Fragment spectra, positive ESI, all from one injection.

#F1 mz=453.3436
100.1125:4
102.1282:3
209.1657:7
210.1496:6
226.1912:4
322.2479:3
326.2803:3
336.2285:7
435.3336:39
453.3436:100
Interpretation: The ion is C24H45N4O4+. The spectrum may be mixed. Retention time: 0.8 min. CE 25.

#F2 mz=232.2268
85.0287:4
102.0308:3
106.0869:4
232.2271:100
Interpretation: Ion formula probably C13H30NO2+. Retention time: 0.9 min. CE 25.

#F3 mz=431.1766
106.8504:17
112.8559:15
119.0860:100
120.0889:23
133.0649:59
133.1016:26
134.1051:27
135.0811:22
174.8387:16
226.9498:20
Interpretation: Small ions: 135.0811 C9H11O+, 133.1016 C10H13+, 119.0860 C9H11+. Retention time: 1.0 min. CE 25.

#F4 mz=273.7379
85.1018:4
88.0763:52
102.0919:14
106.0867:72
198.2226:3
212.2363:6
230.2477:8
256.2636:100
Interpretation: No confident match or formula. Retention time: 1.1 min. CE 25.

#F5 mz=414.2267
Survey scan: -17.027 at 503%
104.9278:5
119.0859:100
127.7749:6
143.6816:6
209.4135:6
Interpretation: Ion formula probably C24H32NO5+. This ion alone may not settle the call. (p = 0.69). Retention time: 1.2 min. CE 25.
Fragment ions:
m/z 119.0859 C9H11+

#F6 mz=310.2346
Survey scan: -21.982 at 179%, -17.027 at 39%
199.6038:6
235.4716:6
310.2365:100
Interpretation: The ion is C16H33NNaO3+. This ion alone may not settle the call. Retention time: 1.3 min. CE 25.

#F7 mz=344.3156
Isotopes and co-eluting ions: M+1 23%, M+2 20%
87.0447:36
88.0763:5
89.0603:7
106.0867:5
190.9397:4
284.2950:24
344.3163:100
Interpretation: Likely formula C20H41NO3 ([M+H]+, ion C20H42NO3+). (p = 0.87). Retention time: 1.4 min. CE 25.
Fragment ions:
m/z 344.3163 precursor
m/z 106.0867 C4H12NO2+
m/z 88.0763 C4H10NO+
m/z 87.0447 C4H7O2+
Possible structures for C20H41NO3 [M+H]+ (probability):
CCCCCCCCCCCCCCN(CCO)CCOC(C)=O (in silico), p=0.19
other, p=0.81

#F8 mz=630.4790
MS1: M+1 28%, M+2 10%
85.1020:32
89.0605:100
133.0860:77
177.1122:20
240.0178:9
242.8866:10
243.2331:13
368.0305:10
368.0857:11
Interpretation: Ion formula probably C31H68NO11+. Likely class: Organooxygen compounds. (p = 0.78). Retention time: 1.5 min. CE 25.
Fragment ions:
m/z 243.2331 C15H31O2+
m/z 177.1122 C8H17O4+
m/z 133.0860 C6H13O3+
m/z 89.0605 C4H9O2+
m/z 85.1020 C6H13+
Possible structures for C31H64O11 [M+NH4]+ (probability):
CCCCCCCCCCCOCCOCCOCCOCCOCCOCCOCCOCCOCCOCCO, p=0.30
CCCCCCCCCCOCC(C)OCCOCCOCCOCCOCCOCCOCCOCCOCCO (in silico), p=0.04
other, p=0.66

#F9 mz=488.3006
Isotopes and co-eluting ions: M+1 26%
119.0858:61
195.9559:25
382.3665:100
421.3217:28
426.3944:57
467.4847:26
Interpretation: Ion formula probably C28H42NO6+. A better scan would help confirm this. Retention time: 1.6 min. CE 25.

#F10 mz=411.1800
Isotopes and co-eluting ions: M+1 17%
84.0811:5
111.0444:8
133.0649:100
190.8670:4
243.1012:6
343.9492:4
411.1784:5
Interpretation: Likely formula C24H26O6 ([M+H]+, ion C24H27O6+). A better scan would help confirm this. (p = 0.71). Retention time: 1.9 min. CE 25.
Fragment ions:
m/z 411.1784 precursor
m/z 133.0649 C9H9O+
m/z 111.0444 C6H7O2+
Possible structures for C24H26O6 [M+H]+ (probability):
CCc1ccc(C(=O)OC2COC3C(OC(=O)c4ccc(CC)cc4)COC23)cc1, p=0.31
other, p=0.69

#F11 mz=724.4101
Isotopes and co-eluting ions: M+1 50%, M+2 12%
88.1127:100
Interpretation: Small ions: 88.1127 C5H14N+. Ranked ion formulas (unconfirmed): C34H62NO15+ 0.10. Retention time: 2.0 min. CE 25.

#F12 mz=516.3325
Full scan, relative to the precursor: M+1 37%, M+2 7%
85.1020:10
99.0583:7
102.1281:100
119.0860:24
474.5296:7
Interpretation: Ranked ion formulas (unconfirmed): C30H46NO6+ 0.80. If C30H46NO6+: fragments: 119.0860 C9H11+, 102.1281 C6H16N+, 85.1020 C6H13+. Retention time: 2.1 min. CE 25.

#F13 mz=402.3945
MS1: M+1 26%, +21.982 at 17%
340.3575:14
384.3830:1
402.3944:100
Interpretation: The ion is C24H52NO3+. A better scan would help confirm this. Retention time: 2.2 min. CE 25.

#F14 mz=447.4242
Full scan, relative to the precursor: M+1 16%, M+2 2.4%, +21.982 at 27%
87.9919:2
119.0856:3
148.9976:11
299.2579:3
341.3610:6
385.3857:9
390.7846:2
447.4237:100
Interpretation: The ion is C26H56NO4+. What was isolated is the M+1 isotope of that ion. Retention time: 2.2 min. CE 25.

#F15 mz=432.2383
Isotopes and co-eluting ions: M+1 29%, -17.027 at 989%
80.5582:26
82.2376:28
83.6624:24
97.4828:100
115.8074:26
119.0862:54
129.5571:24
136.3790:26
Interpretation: The ion is C24H34NO6+. This ion alone may not settle the call. Much of the strong signal is not assigned to this ion. Retention time: 2.3 min. CE 25.

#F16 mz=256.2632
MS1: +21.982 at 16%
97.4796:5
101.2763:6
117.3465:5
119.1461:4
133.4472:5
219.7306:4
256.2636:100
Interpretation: Ion formula probably C16H34NO+. This ion alone may not settle the call. Retention time: 2.4 min. CE 25.

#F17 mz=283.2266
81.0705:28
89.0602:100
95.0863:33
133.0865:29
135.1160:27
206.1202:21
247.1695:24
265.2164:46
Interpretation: Likely formula C17H30O3 ([M+H]+, ion C17H31O3+). (p = 0.76) The spectrum may be mixed. Retention time: 2.4 min. CE 25.
Fragment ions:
m/z 95.0863 C7H11+
m/z 81.0705 C6H9+

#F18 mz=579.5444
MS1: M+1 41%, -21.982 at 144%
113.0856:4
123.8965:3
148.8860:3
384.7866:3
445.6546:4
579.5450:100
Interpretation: Reads as inorganic or metal-containing ion. (p = 0.65). Retention time: 2.6 min. CE 25.

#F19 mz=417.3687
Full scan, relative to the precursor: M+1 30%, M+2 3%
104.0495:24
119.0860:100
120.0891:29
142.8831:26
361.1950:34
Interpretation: Small ions: 119.0860 C9H11+, 104.0495 C7H6N+. Retention time: 2.9 min. CE 25.

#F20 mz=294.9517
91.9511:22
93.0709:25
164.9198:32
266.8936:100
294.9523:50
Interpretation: Reads as inorganic or metal-containing ion. (p = 0.65) The spectrum may be mixed. Retention time: 3.0 min. CE 25.

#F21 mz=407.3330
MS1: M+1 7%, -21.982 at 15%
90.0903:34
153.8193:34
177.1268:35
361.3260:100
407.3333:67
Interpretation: Ion formula probably C23H45NNaO3+. What was isolated is the M+1 isotope of that ion. Retention time: 3.0 min. CE 25.

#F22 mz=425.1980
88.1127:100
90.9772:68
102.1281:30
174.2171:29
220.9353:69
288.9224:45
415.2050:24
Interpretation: Small ions: 102.1281 C6H16N+, 88.1127 C5H14N+. The spectrum may be mixed. Retention time: 3.4 min. CE 25.

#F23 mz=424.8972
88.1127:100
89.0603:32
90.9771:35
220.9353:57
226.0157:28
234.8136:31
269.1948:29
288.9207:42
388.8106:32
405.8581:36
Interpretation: Reads as inorganic or metal-containing ion. A better scan would help confirm this. (p = 0.78) The spectrum may be mixed. Retention time: 3.7 min. CE 25.

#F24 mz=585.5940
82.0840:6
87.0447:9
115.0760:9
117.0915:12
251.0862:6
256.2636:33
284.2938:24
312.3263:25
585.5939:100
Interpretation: Small ions: 117.0915 C6H13O2+, 115.0760 C6H11O2+, 87.0447 C4H7O2+. The spectrum may be mixed. Retention time: 3.7 min. CE 25.

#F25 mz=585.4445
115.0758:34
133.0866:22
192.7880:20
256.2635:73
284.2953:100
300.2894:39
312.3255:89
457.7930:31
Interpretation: Small ions: 133.0866 C6H13O3+, 115.0758 C6H11O2+. Often a marker: 133.0866 (polyethylene glycol unit); isomers are possible. Ranked ion formulas (unconfirmed): C27H61N4O9+ 0.36. The spectrum may be mixed. Retention time: 3.8 min. CE 25.

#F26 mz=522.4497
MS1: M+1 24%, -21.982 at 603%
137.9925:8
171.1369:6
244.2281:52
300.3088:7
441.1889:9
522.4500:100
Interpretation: Ion formula probably C30H61NNaO4+. This ion alone may not settle the call. (p = 0.88). Retention time: 4.2 min. CE 25.
Fragment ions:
m/z 522.4500 precursor
m/z 244.2281 C14H30NO2+

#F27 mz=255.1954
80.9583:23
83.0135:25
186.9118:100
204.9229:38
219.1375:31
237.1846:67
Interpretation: Ion formula probably C15H27O3+. This ion alone may not settle the call. Much of the strong signal is not assigned to this ion. The spectrum may be mixed. Retention time: 4.5 min. CE 25.

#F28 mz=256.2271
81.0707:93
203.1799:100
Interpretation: The ion is C15H30NO2+. A better scan would help confirm this. (p = 0.93) The spectrum may be mixed. Retention time: 4.5 min. CE 25.
Fragment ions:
m/z 203.1799 C15H23+ loss of 2 H2O + NH3
m/z 81.0707 C6H9+

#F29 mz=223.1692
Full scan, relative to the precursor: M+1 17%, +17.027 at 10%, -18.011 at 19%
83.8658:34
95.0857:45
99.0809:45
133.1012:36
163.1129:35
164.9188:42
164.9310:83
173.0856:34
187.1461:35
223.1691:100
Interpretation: Ion formula probably C14H23O2+. Retention time: 4.5 min. CE 25.

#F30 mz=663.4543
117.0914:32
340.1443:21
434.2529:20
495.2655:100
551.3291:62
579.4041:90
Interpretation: The ion is C42H64O4P+. A better scan would help confirm this. The spectrum may be mixed. Retention time: 4.7 min. CE 25.

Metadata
Organism or sample type: Homo sapiens
Acquired on: Thermo Q Exactive Orbitrap
Sample: a blank or control run
Extract: methanol-chloroform lipid extraction
Medium: DMEM with 10% fetal bovine serum
Genotype: control shRNA (shNC)
Method: positive ion mode
Material: renal cancer cells
Strain: RCC4
Dataset: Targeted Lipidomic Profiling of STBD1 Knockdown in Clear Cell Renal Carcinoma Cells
